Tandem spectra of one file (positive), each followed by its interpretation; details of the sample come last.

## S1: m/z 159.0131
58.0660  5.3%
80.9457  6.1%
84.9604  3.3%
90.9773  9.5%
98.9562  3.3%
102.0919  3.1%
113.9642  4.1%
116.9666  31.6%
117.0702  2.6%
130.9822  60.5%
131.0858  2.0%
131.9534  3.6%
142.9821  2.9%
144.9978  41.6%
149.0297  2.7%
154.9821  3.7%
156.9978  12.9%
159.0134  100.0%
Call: Likely inorganic or metal-containing ion.

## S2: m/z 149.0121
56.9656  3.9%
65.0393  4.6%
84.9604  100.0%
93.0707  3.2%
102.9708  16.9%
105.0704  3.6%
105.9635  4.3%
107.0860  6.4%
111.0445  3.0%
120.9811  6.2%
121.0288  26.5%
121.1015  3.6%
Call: Losses from the precursor: C2H6O to 102.9708.

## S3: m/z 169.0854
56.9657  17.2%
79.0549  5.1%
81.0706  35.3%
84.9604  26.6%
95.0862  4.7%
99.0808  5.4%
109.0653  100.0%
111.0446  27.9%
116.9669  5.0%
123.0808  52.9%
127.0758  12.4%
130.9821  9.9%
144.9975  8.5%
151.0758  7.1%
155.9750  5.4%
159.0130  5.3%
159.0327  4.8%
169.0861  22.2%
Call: C9H13O3+; most likely C9H12O3 as [M+H]+. No structure assigned.
Ranked candidates for C9H12O3 [M+H]+: 3-methyl-2-(3-oxobutyl)-2H-furan-5-one, CC(=O)CCC1OC(=O)C=C1C: 0.18; 3,5-dimethyl-5-(2-oxopropyl)furan-2-one, CC(=O)CC1(C)C=C(C)C(=O)O1: 0.14; CC(=O)CCC1=C(C)COC1=O (in silico): 0.07; CC(=O)CC1OC(=O)C(C)=C1C (in silico): 0.03; other: 0.58
Peaks: 79.0549 C6H7+ loss of C3H6O3; 81.0706 C6H9+ loss of C3H4O3; 95.0862 C7H11+ loss of C2H2O3; 99.0808 C6H11O+ loss of C3H2O2; 109.0653 C7H9O+ loss of C2H4O2; 111.0446 C6H7O2+ loss of C3H6O; 123.0808 C8H11O+ loss of CH2O2; 127.0758 C7H11O2+ loss of C2H2O; 151.0758 C9H11O2+ loss of H2O; 169.0861 C9H13O3+ (precursor)

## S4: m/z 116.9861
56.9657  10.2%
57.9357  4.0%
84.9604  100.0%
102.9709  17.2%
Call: Likely inorganic or metal-containing ion.

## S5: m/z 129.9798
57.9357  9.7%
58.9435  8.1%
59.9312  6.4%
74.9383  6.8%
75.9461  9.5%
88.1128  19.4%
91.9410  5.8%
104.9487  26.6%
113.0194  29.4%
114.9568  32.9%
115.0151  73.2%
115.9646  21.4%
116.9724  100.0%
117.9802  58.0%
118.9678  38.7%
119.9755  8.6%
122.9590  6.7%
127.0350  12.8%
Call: Likely inorganic or metal-containing ion.

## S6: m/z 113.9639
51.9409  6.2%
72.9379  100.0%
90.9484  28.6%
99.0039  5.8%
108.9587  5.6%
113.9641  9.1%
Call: Probably not a sample metabolite as such: iron adduct ion, FeC2H4NO+.

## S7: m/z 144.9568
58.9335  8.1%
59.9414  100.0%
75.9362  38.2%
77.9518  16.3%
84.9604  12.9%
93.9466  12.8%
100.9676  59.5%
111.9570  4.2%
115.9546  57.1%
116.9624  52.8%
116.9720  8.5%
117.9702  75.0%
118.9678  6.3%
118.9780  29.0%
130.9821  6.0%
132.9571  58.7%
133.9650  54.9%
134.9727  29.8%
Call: Likely inorganic or metal-containing ion.

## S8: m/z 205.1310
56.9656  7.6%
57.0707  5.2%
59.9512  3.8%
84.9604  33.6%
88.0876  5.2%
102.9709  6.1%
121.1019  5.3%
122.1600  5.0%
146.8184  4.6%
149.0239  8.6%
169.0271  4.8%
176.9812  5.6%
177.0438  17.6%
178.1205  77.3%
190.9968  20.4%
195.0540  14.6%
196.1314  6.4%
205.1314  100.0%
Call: Losses from the precursor: HCN to 178.1205. By mass alone: 121.1019 C9H13+, 88.0876 C3H10N3+.

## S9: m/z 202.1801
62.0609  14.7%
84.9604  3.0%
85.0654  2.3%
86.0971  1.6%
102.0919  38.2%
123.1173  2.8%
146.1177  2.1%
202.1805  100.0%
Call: Likely 4-Hydroxy-1-(2-hydroxyethyl)-2,2,6,6-tetramethylpiperidine, CC1(C)CC(O)CC(C)(C)N1CCO (C11H23NO2, [M+H]+). Likely class: Piperidines.
Ranked candidates for C11H23NO2 [M+H]+: 4-Hydroxy-1-(2-hydroxyethyl)-2,2,6,6-tetramethylpiperidine, CC1(C)CC(O)CC(C)(C)N1CCO: 0.78; 1-(2-hydroxyethyl)-2,2,5,6-tetramethylpiperidin-4-ol, CC1C(O)CC(C)(C)N(CCO)C1C: 0.04; 1-(2-hydroxyethyl)-2,2,5,5-tetramethylpiperidin-4-ol, CC1(C)CN(CCO)C(C)(C)CC1O: 0.04; other: 0.14
Peaks: 62.0609 C2H8NO+; 85.0654 C5H9O+; 86.0971 C5H12N+; 102.0919 C5H12NO+; 123.1173 C9H15+ loss of C2H9NO2; 146.1177 C7H16NO2+ loss of C4H8; 202.1805 C11H24NO2+ (precursor)

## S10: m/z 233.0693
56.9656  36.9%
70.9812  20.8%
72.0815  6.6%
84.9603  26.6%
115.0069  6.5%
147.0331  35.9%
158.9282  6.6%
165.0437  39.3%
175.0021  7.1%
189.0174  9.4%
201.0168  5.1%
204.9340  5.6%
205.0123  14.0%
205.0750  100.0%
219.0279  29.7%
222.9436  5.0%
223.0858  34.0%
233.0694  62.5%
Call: Probably not a sample metabolite as such: calcium adduct ion, CaC8H17O5+.

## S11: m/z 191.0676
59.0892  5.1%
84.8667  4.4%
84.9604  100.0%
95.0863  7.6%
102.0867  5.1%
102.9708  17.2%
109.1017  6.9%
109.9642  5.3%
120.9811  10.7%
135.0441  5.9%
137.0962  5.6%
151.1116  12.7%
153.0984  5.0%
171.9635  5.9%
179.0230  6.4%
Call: Ion formula C9H12NaO3+; adduct and structure open. This ion alone may not settle the call. Some main peaks are unassigned, so the spectrum may be mixed.

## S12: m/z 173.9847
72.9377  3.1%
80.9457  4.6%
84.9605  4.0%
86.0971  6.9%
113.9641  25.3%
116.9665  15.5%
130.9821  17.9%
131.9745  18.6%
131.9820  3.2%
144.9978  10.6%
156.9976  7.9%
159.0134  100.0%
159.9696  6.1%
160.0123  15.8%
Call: Likely inorganic or metal-containing ion.

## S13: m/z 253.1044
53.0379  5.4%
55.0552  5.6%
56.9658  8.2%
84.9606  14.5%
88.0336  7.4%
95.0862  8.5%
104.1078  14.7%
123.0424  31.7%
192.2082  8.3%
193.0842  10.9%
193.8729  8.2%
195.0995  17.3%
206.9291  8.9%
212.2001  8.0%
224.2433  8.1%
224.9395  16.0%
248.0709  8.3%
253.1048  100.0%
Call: Ion formula probably C11H18NaO5+. The call may need more than this one scan.

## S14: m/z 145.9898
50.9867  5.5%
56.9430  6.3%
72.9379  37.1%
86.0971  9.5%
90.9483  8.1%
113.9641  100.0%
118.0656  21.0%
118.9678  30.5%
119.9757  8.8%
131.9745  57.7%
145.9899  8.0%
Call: Likely inorganic or metal-containing ion.

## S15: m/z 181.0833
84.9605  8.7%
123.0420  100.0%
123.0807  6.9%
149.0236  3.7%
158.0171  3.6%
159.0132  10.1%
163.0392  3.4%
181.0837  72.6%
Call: Ion formula probably C8H14NaO3+.
Ranked candidates for C8H14O3 [M+Na]+: 1-hydroxypropyl 2-methylbut-2-enoate, CC=C(C)C(=O)OC(O)CC: 0.27; 4-hydroxy-4-methylheptane-2,6-dione, CC(=O)CC(C)(O)CC(C)=O: 0.09; 1-hydroxypropyl 3-methylbut-2-enoate, CCC(O)OC(=O)C=C(C)C: 0.07; 6-hydroxy-6-methylheptane-2,4-dione, CC(=O)CC(=O)CC(C)(C)O: 0.06; other: 0.51
Peaks: 123.0420 C5H8NaO2+ loss of C3H6O; 123.0807 C8H11O+ loss of H3NaO2; 181.0837 C8H14NaO3+ (precursor)

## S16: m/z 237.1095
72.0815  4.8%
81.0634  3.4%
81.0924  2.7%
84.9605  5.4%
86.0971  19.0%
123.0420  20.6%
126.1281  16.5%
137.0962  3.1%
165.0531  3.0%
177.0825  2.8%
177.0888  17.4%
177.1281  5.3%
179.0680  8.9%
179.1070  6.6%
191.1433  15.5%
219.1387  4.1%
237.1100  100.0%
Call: Losses from the precursor: C2H4O2 to 177.0888. By mass alone: 72.0815 C4H10N+.

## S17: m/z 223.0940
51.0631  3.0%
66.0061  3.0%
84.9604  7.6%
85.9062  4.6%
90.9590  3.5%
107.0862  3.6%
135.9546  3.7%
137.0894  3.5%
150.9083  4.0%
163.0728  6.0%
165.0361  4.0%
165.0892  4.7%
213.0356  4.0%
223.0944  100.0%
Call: Ion formula probably C10H16NaO4+. This scan alone may not settle the call.

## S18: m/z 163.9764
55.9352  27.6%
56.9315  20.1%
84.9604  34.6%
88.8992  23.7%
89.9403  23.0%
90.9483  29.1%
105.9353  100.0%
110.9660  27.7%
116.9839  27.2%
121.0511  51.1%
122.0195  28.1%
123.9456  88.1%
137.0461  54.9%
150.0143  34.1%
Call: Likely inorganic or metal-containing ion.

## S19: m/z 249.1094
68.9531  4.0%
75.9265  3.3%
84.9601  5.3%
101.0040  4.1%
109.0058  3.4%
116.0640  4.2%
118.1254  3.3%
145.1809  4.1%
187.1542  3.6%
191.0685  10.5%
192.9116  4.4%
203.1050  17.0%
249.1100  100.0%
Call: Ion formula probably C12H18NaO4+. This scan alone may not settle the call.

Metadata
Acquired on: Q Exactive
Preparation in this study: Commercial chemical standards in 96-well plate, positive-mode ESI, Q Exactive Orbitrap LC-MS/MS.
This injection: run type: standard; material: PTERIN; method: positive ESI, Q Exactive Orbitrap
Study: MSMS-Chooser - GNPS00005
Keywords: MSMS-Chooser, Chemical Standards, GNPS
Repository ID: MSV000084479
